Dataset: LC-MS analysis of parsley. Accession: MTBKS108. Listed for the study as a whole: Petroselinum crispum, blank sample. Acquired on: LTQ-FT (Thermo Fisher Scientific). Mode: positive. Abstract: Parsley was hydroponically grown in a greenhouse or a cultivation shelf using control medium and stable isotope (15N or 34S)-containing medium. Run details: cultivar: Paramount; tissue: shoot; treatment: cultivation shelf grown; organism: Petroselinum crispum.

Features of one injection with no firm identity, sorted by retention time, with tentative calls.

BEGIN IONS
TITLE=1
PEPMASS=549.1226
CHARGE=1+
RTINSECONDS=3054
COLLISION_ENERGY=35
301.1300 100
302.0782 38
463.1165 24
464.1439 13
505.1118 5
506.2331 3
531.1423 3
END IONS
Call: Ion formula probably C25H25O14+. A better scan would help confirm this.

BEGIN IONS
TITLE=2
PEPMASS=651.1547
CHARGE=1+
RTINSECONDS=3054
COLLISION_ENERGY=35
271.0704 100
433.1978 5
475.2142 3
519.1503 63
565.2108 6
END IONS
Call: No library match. Ranked ion formulas (unconfirmed): C21H37N2O17P2+, score 0.09.

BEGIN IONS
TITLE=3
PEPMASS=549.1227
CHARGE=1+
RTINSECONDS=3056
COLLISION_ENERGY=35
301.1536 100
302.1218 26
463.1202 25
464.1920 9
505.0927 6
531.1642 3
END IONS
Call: Ion formula probably C25H25O14+. A better scan would help confirm this. Some main peaks are unassigned, so the spectrum may be mixed.

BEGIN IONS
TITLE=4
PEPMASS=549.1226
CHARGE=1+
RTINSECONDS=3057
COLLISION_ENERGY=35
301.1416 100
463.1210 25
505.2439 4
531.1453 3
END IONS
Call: Ion formula probably C25H25O14+. A better scan would help confirm this.

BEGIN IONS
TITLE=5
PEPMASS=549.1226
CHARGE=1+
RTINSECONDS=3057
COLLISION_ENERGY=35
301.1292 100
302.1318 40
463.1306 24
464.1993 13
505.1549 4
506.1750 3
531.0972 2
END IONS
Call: Ion formula probably C25H25O14+. A better scan would help confirm this.

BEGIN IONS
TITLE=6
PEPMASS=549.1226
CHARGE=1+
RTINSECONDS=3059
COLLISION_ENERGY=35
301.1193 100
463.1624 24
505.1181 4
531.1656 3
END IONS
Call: Ion formula probably C25H25O14+. A better scan would help confirm this.

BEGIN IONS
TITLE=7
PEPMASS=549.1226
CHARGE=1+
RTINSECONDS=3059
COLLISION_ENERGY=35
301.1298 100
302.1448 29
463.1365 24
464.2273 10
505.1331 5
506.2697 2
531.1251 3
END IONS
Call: Ion formula probably C25H25O14+. A better scan would help confirm this.

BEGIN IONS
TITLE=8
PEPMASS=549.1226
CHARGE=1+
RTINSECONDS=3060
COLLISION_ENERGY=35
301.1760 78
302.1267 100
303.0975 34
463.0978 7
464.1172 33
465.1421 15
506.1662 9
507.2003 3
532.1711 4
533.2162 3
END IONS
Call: Ion formula probably C25H25O14+. A better scan would help confirm this. Some main peaks are unassigned, so the spectrum may be mixed.

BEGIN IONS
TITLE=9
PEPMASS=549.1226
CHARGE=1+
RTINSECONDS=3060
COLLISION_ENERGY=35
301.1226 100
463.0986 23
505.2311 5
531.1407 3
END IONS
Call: Ion formula probably C25H25O14+. A better scan would help confirm this. Estimated probability 0.83.
Ranked candidates: Peonidin 3-(6''-malonyl-glucoside), COc1cc(-c2[o+]c3cc(O)cc(O)c3cc2OC2OC(COC(=O)CC(=O)O)C(O)C(O)C2O)ccc1O as [M]+: 8% | COc1c(OC2OC(COC(=O)CC(=O)O)C(O)C(O)C2O)cc2oc(-c3ccc(O)cc3)cc(=O)c2c1O as [M+H]+: 4% | Luteolin 4'-methyl ether 7-(6''-malonylglucoside), COc1ccc(-c2cc(=O)c3c(O)cc(OC4OC(COC(=O)CC(=O)O)C(O)C(O)C4O)cc3o2)cc1O as [M+H]+: 4% | Chrysoeriol 7-O-(6''-malonyl-glucoside), COc1cc(-c2cc(=O)c3c(O)cc(OC4OC(COC(=O)CC(=O)O)C(O)C(O)C4O)cc3o2)ccc1O as [M+H]+: 4% | something else: 80%
Peak assignments: 301.1226 C21H17O2+

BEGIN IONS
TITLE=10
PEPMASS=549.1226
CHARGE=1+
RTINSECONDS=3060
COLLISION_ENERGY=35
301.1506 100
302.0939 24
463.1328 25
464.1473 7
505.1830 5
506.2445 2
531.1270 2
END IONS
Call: Ion formula probably C25H25O14+. A better scan would help confirm this.

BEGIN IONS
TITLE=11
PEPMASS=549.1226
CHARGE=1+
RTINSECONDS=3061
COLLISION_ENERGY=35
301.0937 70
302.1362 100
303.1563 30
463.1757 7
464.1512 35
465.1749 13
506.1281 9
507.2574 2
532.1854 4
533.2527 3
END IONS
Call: Ion formula probably C25H25O14+. A better scan would help confirm this.

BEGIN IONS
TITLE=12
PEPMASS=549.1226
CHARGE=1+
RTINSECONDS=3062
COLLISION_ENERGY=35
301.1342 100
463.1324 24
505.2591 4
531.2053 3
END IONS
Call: Ion formula probably C25H25O14+. A better scan would help confirm this. Some main peaks are unassigned, so the spectrum may be mixed.

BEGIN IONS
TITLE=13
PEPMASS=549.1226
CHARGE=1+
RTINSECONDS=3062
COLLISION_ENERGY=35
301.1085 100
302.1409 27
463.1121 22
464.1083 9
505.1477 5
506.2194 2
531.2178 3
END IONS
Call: Ion formula probably C25H25O14+. A better scan would help confirm this. Estimated probability 0.83.
Ranked candidates: Peonidin 3-(6''-malonyl-glucoside), COc1cc(-c2[o+]c3cc(O)cc(O)c3cc2OC2OC(COC(=O)CC(=O)O)C(O)C(O)C2O)ccc1O as [M]+: 8% | COc1c(OC2OC(COC(=O)CC(=O)O)C(O)C(O)C2O)cc2oc(-c3ccc(O)cc3)cc(=O)c2c1O as [M+H]+: 4% | Luteolin 4'-methyl ether 7-(6''-malonylglucoside), COc1ccc(-c2cc(=O)c3c(O)cc(OC4OC(COC(=O)CC(=O)O)C(O)C(O)C4O)cc3o2)cc1O as [M+H]+: 4% | Chrysoeriol 7-O-(6''-malonyl-glucoside), COc1cc(-c2cc(=O)c3c(O)cc(OC4OC(COC(=O)CC(=O)O)C(O)C(O)C4O)cc3o2)ccc1O as [M+H]+: 4% | something else: 80%
Peak assignments: 301.1085 C17H17O5+

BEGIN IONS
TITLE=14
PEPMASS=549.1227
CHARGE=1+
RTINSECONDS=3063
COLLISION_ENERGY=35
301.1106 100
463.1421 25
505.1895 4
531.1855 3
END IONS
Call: Ion formula probably C25H25O14+. A better scan would help confirm this.

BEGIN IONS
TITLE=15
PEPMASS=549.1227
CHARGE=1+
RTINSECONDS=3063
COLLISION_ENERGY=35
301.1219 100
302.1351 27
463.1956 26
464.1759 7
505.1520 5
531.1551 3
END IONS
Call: Ion formula probably C25H25O14+. A better scan would help confirm this. Estimated probability 0.83.
Ranked candidates: Peonidin 3-(6''-malonyl-glucoside), COc1cc(-c2[o+]c3cc(O)cc(O)c3cc2OC2OC(COC(=O)CC(=O)O)C(O)C(O)C2O)ccc1O as [M]+: 8% | COc1c(OC2OC(COC(=O)CC(=O)O)C(O)C(O)C2O)cc2oc(-c3ccc(O)cc3)cc(=O)c2c1O as [M+H]+: 4% | Luteolin 4'-methyl ether 7-(6''-malonylglucoside), COc1ccc(-c2cc(=O)c3c(O)cc(OC4OC(COC(=O)CC(=O)O)C(O)C(O)C4O)cc3o2)cc1O as [M+H]+: 4% | Chrysoeriol 7-O-(6''-malonyl-glucoside), COc1cc(-c2cc(=O)c3c(O)cc(OC4OC(COC(=O)CC(=O)O)C(O)C(O)C4O)cc3o2)ccc1O as [M+H]+: 4% | something else: 80%
Peak assignments: 301.1219 C21H17O2+

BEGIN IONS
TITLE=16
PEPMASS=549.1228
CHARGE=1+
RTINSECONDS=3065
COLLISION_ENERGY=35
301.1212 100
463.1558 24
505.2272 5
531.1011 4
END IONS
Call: Ion formula probably C25H25O14+. A better scan would help confirm this. Estimated probability 0.83.
Ranked candidates: Peonidin 3-(6''-malonyl-glucoside), COc1cc(-c2[o+]c3cc(O)cc(O)c3cc2OC2OC(COC(=O)CC(=O)O)C(O)C(O)C2O)ccc1O as [M]+: 8% | COc1c(OC2OC(COC(=O)CC(=O)O)C(O)C(O)C2O)cc2oc(-c3ccc(O)cc3)cc(=O)c2c1O as [M+H]+: 4% | Luteolin 4'-methyl ether 7-(6''-malonylglucoside), COc1ccc(-c2cc(=O)c3c(O)cc(OC4OC(COC(=O)CC(=O)O)C(O)C(O)C4O)cc3o2)cc1O as [M+H]+: 4% | Chrysoeriol 7-O-(6''-malonyl-glucoside), COc1cc(-c2cc(=O)c3c(O)cc(OC4OC(COC(=O)CC(=O)O)C(O)C(O)C4O)cc3o2)ccc1O as [M+H]+: 4% | something else: 80%
Peak assignments: 301.1212 C21H17O2+

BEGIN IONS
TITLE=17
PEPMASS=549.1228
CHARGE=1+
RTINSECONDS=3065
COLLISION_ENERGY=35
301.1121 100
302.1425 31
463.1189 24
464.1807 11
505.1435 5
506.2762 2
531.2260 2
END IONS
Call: Ion formula probably C25H25O14+. A better scan would help confirm this.

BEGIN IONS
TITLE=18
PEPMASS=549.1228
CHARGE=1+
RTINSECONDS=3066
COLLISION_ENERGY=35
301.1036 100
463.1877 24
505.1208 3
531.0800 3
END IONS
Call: Ion formula probably C25H25O14+. A better scan would help confirm this.

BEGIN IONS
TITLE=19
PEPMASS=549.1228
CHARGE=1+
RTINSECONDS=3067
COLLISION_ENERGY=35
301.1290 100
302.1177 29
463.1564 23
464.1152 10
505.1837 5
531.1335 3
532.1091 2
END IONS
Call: Ion formula probably C25H25O14+. A better scan would help confirm this.

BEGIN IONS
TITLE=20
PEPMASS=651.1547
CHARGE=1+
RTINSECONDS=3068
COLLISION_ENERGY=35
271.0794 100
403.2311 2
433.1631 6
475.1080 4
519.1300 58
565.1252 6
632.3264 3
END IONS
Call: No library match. Ranked ion formulas (unconfirmed): C21H37N2O17P2+, score 0.10.

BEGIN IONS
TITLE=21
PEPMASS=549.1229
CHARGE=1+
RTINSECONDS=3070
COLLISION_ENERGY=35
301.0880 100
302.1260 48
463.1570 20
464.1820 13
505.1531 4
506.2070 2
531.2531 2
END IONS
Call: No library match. Ranked ion formulas (unconfirmed): C28H25F3KN2O2S+, score 0.13.

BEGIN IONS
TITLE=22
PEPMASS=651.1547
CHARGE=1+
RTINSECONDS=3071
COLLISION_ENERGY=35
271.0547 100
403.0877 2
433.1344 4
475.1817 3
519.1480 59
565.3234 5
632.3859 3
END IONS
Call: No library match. Ranked ion formulas (unconfirmed): C29H31O17+, score 0.74; C23H32N4O16P+, score 0.13; C22H36O20P+, score 0.09. If right, neutral C29H30O17, [M+H]+. Assuming C29H31O17+: fragments: 519.1480 C25H27O12+, 433.1344 C18H25O12+.
